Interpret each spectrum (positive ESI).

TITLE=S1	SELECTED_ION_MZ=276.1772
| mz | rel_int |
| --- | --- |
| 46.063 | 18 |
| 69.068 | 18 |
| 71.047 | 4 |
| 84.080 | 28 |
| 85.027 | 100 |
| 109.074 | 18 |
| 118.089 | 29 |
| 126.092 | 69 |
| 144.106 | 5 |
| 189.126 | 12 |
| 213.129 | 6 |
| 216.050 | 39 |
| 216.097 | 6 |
By mass alone: 84.080 C5H10N+, 69.068 C5H9+, 46.063 C2H8N+. Commonly read as 84.080 (lysine or pipecolate immonium), though other structures fit. Observed at 270 s.

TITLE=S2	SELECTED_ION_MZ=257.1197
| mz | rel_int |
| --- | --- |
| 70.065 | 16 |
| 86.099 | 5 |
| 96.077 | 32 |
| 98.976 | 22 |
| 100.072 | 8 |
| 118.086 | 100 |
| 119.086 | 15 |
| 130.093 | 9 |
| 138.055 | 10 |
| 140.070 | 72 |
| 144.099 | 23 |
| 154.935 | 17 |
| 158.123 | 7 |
By mass alone: 118.086 C5H12NO2+, 70.065 C4H8N+. Commonly read as 70.065 (proline immonium), though other structures fit. Observed at 271 s.

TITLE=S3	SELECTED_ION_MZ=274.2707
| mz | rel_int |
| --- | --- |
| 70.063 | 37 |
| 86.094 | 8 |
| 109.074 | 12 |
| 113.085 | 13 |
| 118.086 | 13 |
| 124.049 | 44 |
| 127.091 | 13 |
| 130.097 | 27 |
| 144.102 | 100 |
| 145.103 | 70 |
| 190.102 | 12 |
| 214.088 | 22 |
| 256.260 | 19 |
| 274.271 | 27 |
Neutral losses: H2O to 256.260. By mass alone: 118.086 C5H12NO2+, 86.094 C5H12N+, 70.063 C4H8N+. Commonly read as 70.063 (proline immonium), though other structures fit. Observed at 271 s.

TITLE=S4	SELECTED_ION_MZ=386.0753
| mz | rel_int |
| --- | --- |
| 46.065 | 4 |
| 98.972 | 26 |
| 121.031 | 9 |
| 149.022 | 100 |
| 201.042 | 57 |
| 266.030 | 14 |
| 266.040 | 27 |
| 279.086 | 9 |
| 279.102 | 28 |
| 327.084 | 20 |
Tentative formulas, best first: C16H15F3N3O3S+ (score 0.78, explains 100%). Top candidate: [M+H]+ of C16H14F3N3O3S. Assuming C16H15F3N3O3S+: fragments: 121.031 C4H9O2S+, 98.972 CHF2OS+. Observed at 271 s.

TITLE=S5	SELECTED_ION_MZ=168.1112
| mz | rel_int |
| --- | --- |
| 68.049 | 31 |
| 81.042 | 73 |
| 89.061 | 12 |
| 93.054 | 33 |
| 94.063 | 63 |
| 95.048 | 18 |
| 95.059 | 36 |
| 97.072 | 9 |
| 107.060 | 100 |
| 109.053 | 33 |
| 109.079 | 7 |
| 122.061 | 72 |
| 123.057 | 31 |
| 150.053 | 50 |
Tentative formulas, best first: C8H14N3O+ (score 0.54, explains 70%). Top candidate: [M+H]+ of C8H13N3O. Assuming C8H14N3O+: main product ions: 122.061 C7H8NO+, 107.060 C6H7N2+, 95.059 C5H7N2+, 95.048 C6H7O+, 94.063 C6H8N+, 81.042 C4H5N2+, 68.049 C4H6N+. Observed at 273 s.

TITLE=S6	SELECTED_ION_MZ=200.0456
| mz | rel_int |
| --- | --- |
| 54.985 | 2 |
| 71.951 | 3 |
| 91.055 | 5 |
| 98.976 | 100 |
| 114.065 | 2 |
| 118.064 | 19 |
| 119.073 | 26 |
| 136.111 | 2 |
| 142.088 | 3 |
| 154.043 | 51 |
Tentative formulas, best first: C7H10N3O2S+ (score 0.20, explains 54%). Observed at 275 s.

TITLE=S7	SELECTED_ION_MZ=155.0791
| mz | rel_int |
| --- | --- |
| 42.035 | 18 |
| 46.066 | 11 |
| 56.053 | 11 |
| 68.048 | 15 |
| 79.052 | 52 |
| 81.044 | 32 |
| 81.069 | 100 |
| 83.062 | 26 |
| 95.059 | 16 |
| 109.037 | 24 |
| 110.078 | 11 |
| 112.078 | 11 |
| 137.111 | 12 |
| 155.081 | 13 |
Tentative formulas, best first: C7H11N2O2+ (score 0.52, explains 69%). Top candidate: [M+H]+ of C7H10N2O2. Assuming C7H11N2O2+: peaks explained: 109.037 C5H5N2O+, 95.059 C5H7N2+, 83.062 C4H7N2+, 81.069 C6H9+, 81.044 C4H5N2+, 79.052 C6H7+, 68.048 C4H6N+, 46.066 C2H8N+, 42.035 C2H4N+. Neutral losses: C2H6O to 109.037, C2H4O2 to 95.059. Observed at 276 s.

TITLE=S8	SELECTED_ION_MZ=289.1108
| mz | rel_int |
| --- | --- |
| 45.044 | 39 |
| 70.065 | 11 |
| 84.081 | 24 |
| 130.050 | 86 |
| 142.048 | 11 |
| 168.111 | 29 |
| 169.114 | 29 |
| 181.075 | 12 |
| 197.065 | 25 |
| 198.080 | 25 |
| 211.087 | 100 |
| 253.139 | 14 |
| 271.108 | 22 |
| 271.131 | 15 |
By mass alone: 84.081 C5H10N+, 70.065 C4H8N+. Commonly read as 84.081 (lysine or pipecolate immonium), though other structures fit. Observed at 276 s.

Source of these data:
Study design: Metabolites in vinegar were profiled by UPLC-QTOF-MS.
Preparation in this study: UPLC-QTOF-MS of vinegar, positive mode.
Method: positive mode UPLC-QTOF
Run type: pooled QC
Title: Analysis of metabolites in vinegar using UPLC-Qtof-MS
Tags: vinegar
